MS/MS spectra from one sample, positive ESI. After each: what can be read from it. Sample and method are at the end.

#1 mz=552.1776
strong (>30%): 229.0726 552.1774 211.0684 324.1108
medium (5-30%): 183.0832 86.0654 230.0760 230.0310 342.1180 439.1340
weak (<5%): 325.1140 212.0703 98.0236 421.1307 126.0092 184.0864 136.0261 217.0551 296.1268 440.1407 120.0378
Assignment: Formula candidates: C31H26N3O7+, score 0.12. Observed at 2.8 min.

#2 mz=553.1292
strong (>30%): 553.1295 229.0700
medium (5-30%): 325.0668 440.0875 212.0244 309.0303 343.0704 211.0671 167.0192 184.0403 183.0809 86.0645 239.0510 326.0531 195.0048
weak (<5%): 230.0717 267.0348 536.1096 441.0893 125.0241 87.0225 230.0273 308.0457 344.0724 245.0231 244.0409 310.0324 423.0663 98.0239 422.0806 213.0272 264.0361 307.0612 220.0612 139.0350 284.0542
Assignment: Formula candidates: C23H25N2O14+, score 0.08. Observed at 2.5 min.

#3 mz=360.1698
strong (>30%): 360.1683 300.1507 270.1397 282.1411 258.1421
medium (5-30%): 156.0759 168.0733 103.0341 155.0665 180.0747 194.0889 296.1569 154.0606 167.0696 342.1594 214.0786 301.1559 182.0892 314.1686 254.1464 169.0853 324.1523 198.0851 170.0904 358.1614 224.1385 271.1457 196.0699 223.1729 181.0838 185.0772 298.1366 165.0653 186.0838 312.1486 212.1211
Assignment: Mass differences fit H2O to 342.1594. Observed at 3.2 min.

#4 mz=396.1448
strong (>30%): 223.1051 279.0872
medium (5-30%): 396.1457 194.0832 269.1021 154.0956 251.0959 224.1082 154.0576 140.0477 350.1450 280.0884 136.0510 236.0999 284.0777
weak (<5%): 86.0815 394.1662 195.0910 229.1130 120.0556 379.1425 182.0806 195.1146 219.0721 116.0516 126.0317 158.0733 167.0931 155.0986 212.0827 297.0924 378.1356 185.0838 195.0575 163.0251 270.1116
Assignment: Formula candidates: C14H26N3O8S+, score 0.09. Observed at 3.0 min.

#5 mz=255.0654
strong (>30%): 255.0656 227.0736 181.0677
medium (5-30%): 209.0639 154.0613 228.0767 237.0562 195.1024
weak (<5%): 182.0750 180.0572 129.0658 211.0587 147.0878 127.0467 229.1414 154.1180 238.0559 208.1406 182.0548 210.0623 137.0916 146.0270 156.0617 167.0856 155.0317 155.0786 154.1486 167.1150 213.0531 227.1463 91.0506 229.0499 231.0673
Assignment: Ion formula probably C15H11O4+. Observed at 3.2 min.

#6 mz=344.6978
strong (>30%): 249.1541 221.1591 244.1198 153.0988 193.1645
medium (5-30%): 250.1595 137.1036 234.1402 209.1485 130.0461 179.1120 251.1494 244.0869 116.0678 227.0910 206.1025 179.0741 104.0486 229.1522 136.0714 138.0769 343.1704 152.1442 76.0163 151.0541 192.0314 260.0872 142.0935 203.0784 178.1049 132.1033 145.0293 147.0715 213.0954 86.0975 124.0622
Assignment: Low-mass fragments fit 86.0975 C5H12N+. Observed at 3.2 min.

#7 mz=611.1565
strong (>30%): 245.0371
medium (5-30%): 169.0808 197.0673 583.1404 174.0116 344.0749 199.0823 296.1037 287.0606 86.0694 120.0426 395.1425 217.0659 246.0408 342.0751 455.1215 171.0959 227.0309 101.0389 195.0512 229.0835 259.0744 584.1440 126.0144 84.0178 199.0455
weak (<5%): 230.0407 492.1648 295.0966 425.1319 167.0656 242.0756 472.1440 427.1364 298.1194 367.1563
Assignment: Low-mass fragments fit 101.0389 C8H5+, 86.0694 C3H8N3+. Observed at 2.8 min.

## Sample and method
Organism listed for the study: Escherichia coli
MS platform: maXis 4G
Preparation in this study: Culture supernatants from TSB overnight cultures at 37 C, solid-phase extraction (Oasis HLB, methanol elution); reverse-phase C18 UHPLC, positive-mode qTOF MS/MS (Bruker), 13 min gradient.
Medium: tryptic soy broth
Material: culture supernatant
Extract: solid-phase extraction, methanol eluate
Data set: AMG Bloom Attack
Keywords: bacteria, cultures, bloom
